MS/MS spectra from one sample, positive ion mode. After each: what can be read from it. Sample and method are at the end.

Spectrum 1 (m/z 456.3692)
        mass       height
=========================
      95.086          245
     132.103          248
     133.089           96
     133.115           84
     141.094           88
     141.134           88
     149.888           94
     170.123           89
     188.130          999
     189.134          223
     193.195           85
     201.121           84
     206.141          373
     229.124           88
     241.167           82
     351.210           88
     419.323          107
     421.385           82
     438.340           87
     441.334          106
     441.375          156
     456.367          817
Low-mass fragments fit 141.094 C8H13O2+. Tentative formulas, best first: C26H50NO5+, score 0.29. Observed at 7.5 min.

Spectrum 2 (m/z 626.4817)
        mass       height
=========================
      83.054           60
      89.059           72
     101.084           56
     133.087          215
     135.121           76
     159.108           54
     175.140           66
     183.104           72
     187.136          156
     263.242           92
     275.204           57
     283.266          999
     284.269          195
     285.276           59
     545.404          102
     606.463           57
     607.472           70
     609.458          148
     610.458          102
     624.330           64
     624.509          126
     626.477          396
Losses from the precursor: NH3 to 609.458. Low-mass fragments fit 89.059 C4H9O2+. Observed at 7.6 min.

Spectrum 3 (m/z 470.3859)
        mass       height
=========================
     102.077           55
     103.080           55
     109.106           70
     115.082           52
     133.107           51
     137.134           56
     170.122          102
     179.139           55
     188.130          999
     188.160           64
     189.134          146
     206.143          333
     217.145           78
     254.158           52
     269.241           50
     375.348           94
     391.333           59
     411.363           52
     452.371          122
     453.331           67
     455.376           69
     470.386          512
Ion formula probably C27H52NO5+. Confidence 0.69. Observed at 7.8 min.
Peak formulas, by exact mass: m/z 137.134 C10H17+; m/z 188.130 C9H18NO3+; m/z 206.143 C9H20NO4+; m/z 217.145 C11H21O4+; m/z 375.348 C22H47O4+ (C5H5NO lost); m/z 470.386 precursor

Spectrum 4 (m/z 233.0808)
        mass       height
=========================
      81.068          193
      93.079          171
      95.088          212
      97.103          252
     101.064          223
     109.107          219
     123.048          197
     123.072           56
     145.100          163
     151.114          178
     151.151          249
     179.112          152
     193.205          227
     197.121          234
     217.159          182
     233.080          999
Low-mass fragments fit 97.103 C7H13+, 95.088 C7H11+. Observed at 7.9 min.

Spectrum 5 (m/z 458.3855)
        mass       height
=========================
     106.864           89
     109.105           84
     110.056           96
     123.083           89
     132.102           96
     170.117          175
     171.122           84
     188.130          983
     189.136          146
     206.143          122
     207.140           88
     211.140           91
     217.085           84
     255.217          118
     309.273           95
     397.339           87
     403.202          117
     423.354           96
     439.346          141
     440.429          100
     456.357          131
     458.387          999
Low-mass fragments fit 123.083 C8H11O+. Tentative formulas, best first: C26H52NO5+, score 0.41. Observed at 7.9 min.

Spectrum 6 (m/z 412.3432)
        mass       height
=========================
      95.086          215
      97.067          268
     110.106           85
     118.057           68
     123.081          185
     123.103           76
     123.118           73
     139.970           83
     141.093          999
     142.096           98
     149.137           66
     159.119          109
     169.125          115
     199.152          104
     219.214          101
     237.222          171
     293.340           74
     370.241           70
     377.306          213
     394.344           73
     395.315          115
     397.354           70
Ion formula probably C24H46NO4+. Confidence 0.54. Observed at 7.9 min.
Peak formulas, by exact mass: m/z 95.086 C7H11+; m/z 97.067 C6H9O+; m/z 123.081 C8H11O+; m/z 123.118 C9H15+; m/z 141.093 C8H13O2+; m/z 159.119 C12H15+; m/z 169.125 C10H17O2+; m/z 219.214 C16H27+; m/z 237.222 C16H29O+; m/z 377.306 C24H41O3+ (H2O + NH3 lost)

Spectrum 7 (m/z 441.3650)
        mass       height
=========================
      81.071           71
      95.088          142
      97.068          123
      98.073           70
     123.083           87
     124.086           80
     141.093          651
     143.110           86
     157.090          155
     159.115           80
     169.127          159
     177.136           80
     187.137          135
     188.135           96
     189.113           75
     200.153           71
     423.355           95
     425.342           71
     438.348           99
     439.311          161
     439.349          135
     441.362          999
Losses from the precursor: H2O to 423.355. Low-mass fragments fit 81.071 C6H9+. Observed at 8.1 min.

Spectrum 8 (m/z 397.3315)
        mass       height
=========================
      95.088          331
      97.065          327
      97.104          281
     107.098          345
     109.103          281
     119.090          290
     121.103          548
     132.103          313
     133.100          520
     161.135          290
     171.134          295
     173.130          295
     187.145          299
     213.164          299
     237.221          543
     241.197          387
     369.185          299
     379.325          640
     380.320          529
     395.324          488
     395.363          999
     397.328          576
Low-mass fragments fit 121.103 C9H13+, 109.103 C8H13+. Observed at 8.1 min.

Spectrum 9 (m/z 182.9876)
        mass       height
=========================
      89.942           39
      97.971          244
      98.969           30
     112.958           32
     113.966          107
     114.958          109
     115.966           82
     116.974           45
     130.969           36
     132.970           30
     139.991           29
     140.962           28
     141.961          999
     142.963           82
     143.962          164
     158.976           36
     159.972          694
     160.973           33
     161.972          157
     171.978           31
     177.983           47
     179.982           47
Likely inorganic or metal-containing ion. Confidence 0.80. Observed at 10.0 min.

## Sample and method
Organism: Homo sapiens
Mass spectrometer: maXis
Study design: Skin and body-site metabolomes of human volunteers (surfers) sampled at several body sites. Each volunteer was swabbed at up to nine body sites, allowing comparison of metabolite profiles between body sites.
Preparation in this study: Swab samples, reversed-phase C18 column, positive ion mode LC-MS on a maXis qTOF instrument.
Sample: method: C18 column, positive mode, maXis; material: skin swab, head
Data set: Surferbiome Morocco
